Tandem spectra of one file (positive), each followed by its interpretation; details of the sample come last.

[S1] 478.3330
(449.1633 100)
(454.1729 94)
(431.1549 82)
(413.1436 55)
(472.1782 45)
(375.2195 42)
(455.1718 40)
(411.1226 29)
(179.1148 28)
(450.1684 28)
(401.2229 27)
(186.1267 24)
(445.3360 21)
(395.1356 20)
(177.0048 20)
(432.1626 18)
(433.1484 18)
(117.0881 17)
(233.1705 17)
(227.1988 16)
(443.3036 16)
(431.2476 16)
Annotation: Unknown. Observed at 367 s.

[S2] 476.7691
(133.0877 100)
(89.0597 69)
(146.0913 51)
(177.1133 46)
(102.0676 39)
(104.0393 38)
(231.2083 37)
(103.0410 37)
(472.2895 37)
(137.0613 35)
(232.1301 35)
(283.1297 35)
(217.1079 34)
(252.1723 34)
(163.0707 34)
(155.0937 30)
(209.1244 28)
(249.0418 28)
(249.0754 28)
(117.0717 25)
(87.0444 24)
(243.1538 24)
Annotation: Fragments with one fitting formula: 146.0913 C5H12N3O2+, 89.0597 C4H9O2+, 87.0444 C4H7O2+. Commonly read as 89.0597 (polyethylene glycol unit), though other structures fit. Observed at 194 s.

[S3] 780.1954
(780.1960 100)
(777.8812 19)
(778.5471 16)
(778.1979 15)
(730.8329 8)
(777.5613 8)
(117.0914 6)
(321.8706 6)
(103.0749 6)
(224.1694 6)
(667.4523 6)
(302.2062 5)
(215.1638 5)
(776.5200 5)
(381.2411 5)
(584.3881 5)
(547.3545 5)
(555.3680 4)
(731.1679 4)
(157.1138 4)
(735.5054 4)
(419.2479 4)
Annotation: Fragments with one fitting formula: 117.0914 C6H13O2+, 103.0749 C5H11O2+. Observed at 578 s.

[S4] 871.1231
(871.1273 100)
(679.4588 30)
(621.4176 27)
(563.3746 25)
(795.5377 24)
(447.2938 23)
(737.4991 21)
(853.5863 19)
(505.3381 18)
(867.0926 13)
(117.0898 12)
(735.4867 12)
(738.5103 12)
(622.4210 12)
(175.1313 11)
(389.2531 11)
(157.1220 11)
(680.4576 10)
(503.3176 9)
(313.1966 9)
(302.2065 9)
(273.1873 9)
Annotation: Fragments with one fitting formula: 157.1220 C9H17O2+. Observed at 531 s.

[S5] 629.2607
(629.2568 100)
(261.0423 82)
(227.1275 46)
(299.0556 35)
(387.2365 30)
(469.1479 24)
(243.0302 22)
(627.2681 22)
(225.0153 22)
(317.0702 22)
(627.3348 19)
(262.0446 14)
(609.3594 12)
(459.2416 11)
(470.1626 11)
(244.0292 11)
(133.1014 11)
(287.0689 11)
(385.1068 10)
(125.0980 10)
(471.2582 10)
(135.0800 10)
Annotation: Fragments with one fitting formula: 135.0800 C9H11O+, 133.1014 C10H13+. Observed at 299 s.

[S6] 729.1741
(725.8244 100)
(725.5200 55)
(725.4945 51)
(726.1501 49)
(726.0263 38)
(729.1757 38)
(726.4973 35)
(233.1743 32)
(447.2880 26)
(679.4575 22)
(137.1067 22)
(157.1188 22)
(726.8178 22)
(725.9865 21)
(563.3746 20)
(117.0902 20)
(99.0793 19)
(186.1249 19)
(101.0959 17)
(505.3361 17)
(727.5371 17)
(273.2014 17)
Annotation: Fragments with one fitting formula: 137.1067 C8H13N2+, 101.0959 C6H13O+. Observed at 575 s.

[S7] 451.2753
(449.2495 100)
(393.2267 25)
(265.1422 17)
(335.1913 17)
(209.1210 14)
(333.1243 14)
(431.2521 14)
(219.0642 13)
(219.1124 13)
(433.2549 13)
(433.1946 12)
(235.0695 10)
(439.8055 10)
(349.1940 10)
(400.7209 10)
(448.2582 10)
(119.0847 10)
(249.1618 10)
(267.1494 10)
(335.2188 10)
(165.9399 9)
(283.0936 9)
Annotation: Fragments with one fitting formula: 119.0847 C9H11+. Observed at 228 s.

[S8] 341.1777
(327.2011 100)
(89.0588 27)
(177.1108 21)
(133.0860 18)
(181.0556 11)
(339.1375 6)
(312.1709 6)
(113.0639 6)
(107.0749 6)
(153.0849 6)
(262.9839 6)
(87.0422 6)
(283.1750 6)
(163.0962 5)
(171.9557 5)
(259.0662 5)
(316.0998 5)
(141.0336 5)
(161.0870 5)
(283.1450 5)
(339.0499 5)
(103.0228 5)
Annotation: Fragments with one fitting formula: 133.0860 C6H13O3+, 89.0588 C4H9O2+. Commonly read as 133.0860 (polyethylene glycol unit), 89.0588 (polyethylene glycol unit), though other structures fit. Observed at 121 s.

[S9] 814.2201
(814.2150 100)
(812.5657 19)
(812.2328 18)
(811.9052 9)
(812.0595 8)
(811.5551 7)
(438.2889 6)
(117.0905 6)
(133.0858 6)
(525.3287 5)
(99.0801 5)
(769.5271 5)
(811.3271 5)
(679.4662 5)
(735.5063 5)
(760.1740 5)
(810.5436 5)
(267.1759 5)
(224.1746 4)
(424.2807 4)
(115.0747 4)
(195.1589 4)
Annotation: Fragments with one fitting formula: 133.0858 C6H13O3+, 117.0905 C6H13O2+, 99.0801 C6H11O+. Commonly read as 133.0858 (polyethylene glycol unit), though other structures fit. Observed at 589 s.

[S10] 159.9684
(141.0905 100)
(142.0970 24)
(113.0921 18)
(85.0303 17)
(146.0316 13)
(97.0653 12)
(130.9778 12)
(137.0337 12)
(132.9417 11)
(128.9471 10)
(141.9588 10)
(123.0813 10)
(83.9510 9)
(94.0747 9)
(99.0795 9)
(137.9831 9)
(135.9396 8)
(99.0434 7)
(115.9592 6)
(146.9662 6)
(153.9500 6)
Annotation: Not annotated. Observed at 65 s.
